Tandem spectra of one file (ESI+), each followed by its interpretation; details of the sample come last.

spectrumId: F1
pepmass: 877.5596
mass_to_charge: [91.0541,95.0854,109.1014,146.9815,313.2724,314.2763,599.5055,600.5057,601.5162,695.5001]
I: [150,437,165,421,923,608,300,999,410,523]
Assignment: By mass alone: 109.1014 C8H13+, 95.0854 C7H11+, 91.0541 C7H7+. Often a marker: 91.0541 (benzyl or tropylium); isomers are possible. Observed at 14.9 min. Energy setting: 27.5.

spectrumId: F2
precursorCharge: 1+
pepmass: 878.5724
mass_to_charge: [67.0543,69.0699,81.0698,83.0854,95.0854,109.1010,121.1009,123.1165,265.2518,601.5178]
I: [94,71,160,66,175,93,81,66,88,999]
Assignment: Likely formula C45H81O13P ([M+NH4]+, ion C45H85NO13P+). Confidence 0.75. Observed at 15.0 min. Energy setting: 27.5.
Annotated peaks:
  67.0543 C5H7+
  69.0699 C5H9+
  81.0698 C6H9+
  83.0854 C6H11+
  95.0854 C7H11+
  109.1010 C8H13+
  121.1009 C9H13+
  123.1165 C9H15+
  265.2518 C18H33O+
  601.5178 C39H69O4+

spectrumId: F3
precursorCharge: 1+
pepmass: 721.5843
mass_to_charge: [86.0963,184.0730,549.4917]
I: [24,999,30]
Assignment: Likely formula C39H81N2O7P ([M+H]+, ion C39H82N2O7P+). Confidence 0.74. Observed at 15.2 min. Energy setting: 27.5.

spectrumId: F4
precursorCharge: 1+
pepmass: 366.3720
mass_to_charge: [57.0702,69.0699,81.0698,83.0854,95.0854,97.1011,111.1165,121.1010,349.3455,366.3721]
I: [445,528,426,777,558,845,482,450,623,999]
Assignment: Likely formula C24H47NO ([M+H]+, ion C24H48NO+). Class: Fatty Acyls. Confidence 0.95. Observed at 15.2 min. Energy setting: 27.5.
Annotated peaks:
  57.0702 C4H9+
  69.0699 C5H9+
  81.0698 C6H9+
  83.0854 C6H11+
  95.0854 C7H11+
  97.1011 C7H13+
  111.1165 C8H15+
  121.1010 C9H13+
  349.3455 C24H45O+
  366.3721 precursor

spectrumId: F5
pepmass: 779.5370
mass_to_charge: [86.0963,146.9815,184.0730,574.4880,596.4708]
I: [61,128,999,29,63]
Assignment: Ion formula C42H78NNaO8P+; adduct and structure open. Class: Glycerophospholipids. The selected precursor is its M+1 isotope peak. Confidence 0.92. Observed at 14.8 min. Energy setting: 27.5.

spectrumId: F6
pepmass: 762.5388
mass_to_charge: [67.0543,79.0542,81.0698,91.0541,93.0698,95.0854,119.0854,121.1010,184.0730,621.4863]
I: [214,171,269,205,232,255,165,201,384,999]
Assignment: By mass alone: 121.1010 C9H13+, 119.0854 C9H11+, 95.0854 C7H11+, 93.0698 C7H9+, 91.0541 C7H7+, 81.0698 C6H9+, 79.0542 C6H7+, 67.0543 C5H7+. Often a marker: 91.0541 (benzyl or tropylium); isomers are possible. The spectrum may be mixed. Observed at 14.6 min. Energy setting: 27.5.

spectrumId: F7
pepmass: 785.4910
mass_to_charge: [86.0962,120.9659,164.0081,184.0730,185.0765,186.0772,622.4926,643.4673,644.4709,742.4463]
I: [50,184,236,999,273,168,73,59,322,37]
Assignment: Mass differences fit C2H8NO4P to 644.4709. By mass alone: 86.0962 C5H12N+. Observed at 14.6 min. Energy setting: 27.5.

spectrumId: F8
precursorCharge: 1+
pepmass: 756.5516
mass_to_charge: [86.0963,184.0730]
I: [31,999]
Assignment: Likely formula C42H78NO8P ([M+H]+, ion C42H79NO8P+). Class: Glycerophospholipids. Confidence 0.93. Observed at 14.9 min. Energy setting: 27.5.

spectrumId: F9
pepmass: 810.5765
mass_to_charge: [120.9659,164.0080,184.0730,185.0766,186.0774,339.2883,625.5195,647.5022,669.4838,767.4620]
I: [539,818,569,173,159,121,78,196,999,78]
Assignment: Unknown. The spectrum may be mixed. Observed at 15.2 min. Energy setting: 27.5.

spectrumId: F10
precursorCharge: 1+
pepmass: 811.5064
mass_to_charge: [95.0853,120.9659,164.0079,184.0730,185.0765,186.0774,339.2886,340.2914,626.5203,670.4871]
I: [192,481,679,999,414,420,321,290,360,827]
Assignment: Ion formula probably C45H74NNaO8P+. Class: Glycerophospholipids. The selected precursor is its M+1 isotope peak. Confidence 0.74. Observed at 15.1 min. Energy setting: 27.5.

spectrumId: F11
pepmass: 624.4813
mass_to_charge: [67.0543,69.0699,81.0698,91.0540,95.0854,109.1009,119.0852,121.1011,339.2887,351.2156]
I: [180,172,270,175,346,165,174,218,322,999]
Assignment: Ion formula probably C36H66NO7+. Observed at 14.6 min. Energy setting: 27.5.
Annotated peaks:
  67.0543 C5H7+
  69.0699 C5H9+
  81.0698 C6H9+
  91.0540 C7H7+
  95.0854 C7H11+
  109.1009 C8H13+
  119.0852 C9H11+
  121.1011 C9H13+
  339.2887 C21H39O3+
  351.2156 C20H31O5+

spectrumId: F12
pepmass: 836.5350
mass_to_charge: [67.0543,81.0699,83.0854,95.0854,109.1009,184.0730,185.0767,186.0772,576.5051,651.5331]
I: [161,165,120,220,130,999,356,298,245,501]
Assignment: By mass alone: 109.1009 C8H13+, 95.0854 C7H11+, 83.0854 C6H11+, 81.0699 C6H9+, 67.0543 C5H7+. Observed at 15.1 min. Energy setting: 27.5.

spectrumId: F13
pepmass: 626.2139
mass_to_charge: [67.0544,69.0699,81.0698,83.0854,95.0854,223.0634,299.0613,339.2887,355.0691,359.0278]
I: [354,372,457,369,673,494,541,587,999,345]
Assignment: Reads as siloxane background ion. This scan alone may not settle the call. Confidence 0.93. The spectrum may be mixed. Observed at 15.1 min. Energy setting: 27.5.

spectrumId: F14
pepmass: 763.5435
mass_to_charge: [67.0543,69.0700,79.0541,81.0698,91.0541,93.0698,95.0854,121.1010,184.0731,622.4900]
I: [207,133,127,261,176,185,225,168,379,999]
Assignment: By mass alone: 121.1010 C9H13+, 95.0854 C7H11+, 93.0698 C7H9+, 91.0541 C7H7+, 81.0698 C6H9+, 79.0541 C6H7+, 69.0700 C5H9+, 67.0543 C5H7+. Often a marker: 91.0541 (benzyl or tropylium); isomers are possible. The spectrum may be mixed. Observed at 14.6 min. Energy setting: 27.5.

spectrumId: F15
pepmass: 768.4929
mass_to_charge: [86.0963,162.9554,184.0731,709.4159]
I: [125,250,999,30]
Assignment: Likely formula C40H76NO8P ([M+K]+, ion C40H76KNO8P+). Class: Glycerophospholipids. This ion alone may not settle the call. Confidence 0.73. The spectrum may be mixed. Observed at 14.6 min. Energy setting: 27.5.
Annotated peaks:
  86.0963 C5H12N+
  162.9554 C2H5KO4P+

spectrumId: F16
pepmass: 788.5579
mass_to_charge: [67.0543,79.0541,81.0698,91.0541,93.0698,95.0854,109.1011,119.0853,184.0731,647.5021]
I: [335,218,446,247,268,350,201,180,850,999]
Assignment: Ion formula probably C46H79NO7P+. Confidence 0.60. The spectrum may be mixed. Observed at 15.0 min. Energy setting: 27.5.
Annotated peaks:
  67.0543 C5H7+
  79.0541 C6H7+
  81.0698 C6H9+
  91.0541 C7H7+
  93.0698 C7H9+
  95.0854 C7H11+
  109.1011 C8H13+
  119.0853 C9H11+

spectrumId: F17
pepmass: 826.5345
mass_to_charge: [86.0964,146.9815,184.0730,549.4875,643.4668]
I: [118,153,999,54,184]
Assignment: Ion formula probably C46H78NNaO8P+. Class: Glycerophospholipids. This scan alone may not settle the call. Confidence 0.85. The spectrum may be mixed. Observed at 14.6 min. Energy setting: 27.5.
Annotated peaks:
  86.0964 C5H12N+
  146.9815 C2H5NaO4P+
  549.4875 C35H65O4+

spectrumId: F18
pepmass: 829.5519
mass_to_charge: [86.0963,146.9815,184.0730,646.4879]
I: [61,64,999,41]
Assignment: Ion formula probably C46H80NNaO8P+. Class: Glycerophospholipids. The selected precursor is its M+1 isotope peak. Confidence 0.83. Observed at 14.8 min. Energy setting: 27.5.

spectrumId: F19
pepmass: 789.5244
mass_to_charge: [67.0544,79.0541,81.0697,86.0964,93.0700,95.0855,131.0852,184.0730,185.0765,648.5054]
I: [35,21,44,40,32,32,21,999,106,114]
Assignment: Ion formula C45H75NO8P+; adduct and structure open. Class: Glycerophospholipids. The selected precursor is its M+1 isotope peak. Confidence 0.98. The spectrum may be mixed. Observed at 14.9 min. Energy setting: 27.5.

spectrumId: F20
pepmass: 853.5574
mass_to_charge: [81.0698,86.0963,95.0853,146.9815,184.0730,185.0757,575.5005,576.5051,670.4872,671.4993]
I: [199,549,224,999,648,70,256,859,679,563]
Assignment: By mass alone: 95.0853 C7H11+, 86.0963 C5H12N+, 81.0698 C6H9+. Observed at 15.2 min. Energy setting: 27.5.

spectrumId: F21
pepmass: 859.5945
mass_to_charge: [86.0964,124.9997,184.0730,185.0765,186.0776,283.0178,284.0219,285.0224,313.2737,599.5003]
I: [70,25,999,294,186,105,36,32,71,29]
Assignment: Ion formula probably C49H84N2O8P+. This ion alone may not settle the call. Confidence 0.53. Observed at 14.9 min. Energy setting: 27.5.
Annotated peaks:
  86.0964 C5H12N+
  313.2737 C19H37O3+

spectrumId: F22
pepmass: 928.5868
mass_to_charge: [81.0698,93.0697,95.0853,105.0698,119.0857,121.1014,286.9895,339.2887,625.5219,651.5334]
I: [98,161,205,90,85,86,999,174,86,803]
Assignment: A weak lead: PI 40:6, C49H83O13P, [M+NH4]+. This scan alone may not settle the call. Confidence 0.54. Observed at 14.7 min. Energy setting: 27.5.
Annotated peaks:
  81.0698 C6H9+
  93.0697 C7H9+
  95.0853 C7H11+
  105.0698 C8H9+
  119.0857 C9H11+
  121.1014 C9H13+
  339.2887 C21H39O3+

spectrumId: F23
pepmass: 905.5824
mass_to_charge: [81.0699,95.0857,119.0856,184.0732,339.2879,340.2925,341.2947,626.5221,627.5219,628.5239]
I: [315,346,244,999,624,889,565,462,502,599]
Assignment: By mass alone: 119.0856 C9H11+, 95.0857 C7H11+, 81.0699 C6H9+. Observed at 14.7 min. Energy setting: 27.5.

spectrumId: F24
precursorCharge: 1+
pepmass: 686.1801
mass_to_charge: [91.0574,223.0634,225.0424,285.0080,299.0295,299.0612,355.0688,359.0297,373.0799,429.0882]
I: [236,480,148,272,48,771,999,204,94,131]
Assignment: Reads as siloxane background ion. Confidence 0.95. Observed at 14.9 min. Energy setting: 27.5.

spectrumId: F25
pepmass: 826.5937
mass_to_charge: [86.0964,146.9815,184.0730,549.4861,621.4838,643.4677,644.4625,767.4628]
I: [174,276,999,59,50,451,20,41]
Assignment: Probably PC 38:4;O, C46H84NO9P, as [M+H]+. Confidence 0.77. The spectrum may be mixed. Observed at 14.7 min. Energy setting: 27.5.
Annotated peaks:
  86.0964 C5H12N+
  549.4861 C35H65O4+
  621.4838 C34H70O7P+
  643.4677 C36H68O7P+

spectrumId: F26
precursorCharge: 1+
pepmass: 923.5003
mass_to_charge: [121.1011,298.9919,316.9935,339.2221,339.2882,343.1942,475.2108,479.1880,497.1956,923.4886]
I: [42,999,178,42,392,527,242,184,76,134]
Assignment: Probably PI 38:5, C47H81O13P, as [M+K]+. This ion alone may not settle the call. Confidence 0.79. Observed at 14.7 min. Energy setting: 27.5.
Annotated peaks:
  121.1011 C9H13+
  298.9919 C6H13KO9P+
  339.2882 C21H39O3+
  475.2108 C29H31O6+

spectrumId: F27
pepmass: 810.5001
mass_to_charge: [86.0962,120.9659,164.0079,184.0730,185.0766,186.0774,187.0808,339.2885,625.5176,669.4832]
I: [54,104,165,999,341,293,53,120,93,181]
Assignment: Ion formula probably C45H74NNaO8P+. Class: Glycerophospholipids. Confidence 0.67. The spectrum may be mixed. Observed at 15.1 min. Energy setting: 27.5.
Annotated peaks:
  86.0962 C5H12N+
  164.0079 C2H8NNaO4P+
  339.2885 C21H39O3+
  669.4832 C43H66NaO4+

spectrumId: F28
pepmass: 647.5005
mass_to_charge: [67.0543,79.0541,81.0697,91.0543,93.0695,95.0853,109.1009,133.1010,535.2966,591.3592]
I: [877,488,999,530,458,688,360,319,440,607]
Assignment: Likely formula C43H68O5 ([M+H-H2O]+, ion C43H67O4+). This scan alone may not settle the call. Confidence 0.81. Observed at 15.1 min. Energy setting: 27.5.
Annotated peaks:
  67.0543 C5H7+
  79.0541 C6H7+
  81.0697 C6H9+
  91.0543 C7H7+
  93.0695 C7H9+
  95.0853 C7H11+
  109.1009 C8H13+
  133.1010 C10H13+

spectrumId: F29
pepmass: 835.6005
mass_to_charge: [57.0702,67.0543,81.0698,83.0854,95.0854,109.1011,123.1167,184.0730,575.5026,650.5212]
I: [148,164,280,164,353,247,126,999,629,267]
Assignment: Ion formula probably C48H85NO8P+. The selected precursor is its M+1 isotope peak. Confidence 0.83. The spectrum may be mixed. Observed at 14.8 min. Energy setting: 27.5.

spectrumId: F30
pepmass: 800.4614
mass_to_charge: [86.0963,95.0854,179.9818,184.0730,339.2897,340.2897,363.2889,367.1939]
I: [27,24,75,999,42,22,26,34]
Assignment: A weak lead: PE 38:7, C43H72NO8P, [M+K]+. This ion alone may not settle the call. Confidence 0.50. Observed at 14.6 min. Energy setting: 27.5.
Annotated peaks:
  179.9818 C2H8KNO4P+
  339.2897 C21H39O3+

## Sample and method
Instrument: Thermo Q Exactive Orbitrap
Study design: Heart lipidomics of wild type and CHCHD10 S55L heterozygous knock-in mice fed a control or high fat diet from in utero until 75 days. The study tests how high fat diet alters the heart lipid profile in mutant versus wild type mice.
Sample metadata: method: positive mode; run type: pooled QC; sample source: Heart; genotype: CHCHD10 S55L Het; treatment: Control Diet
Dataset: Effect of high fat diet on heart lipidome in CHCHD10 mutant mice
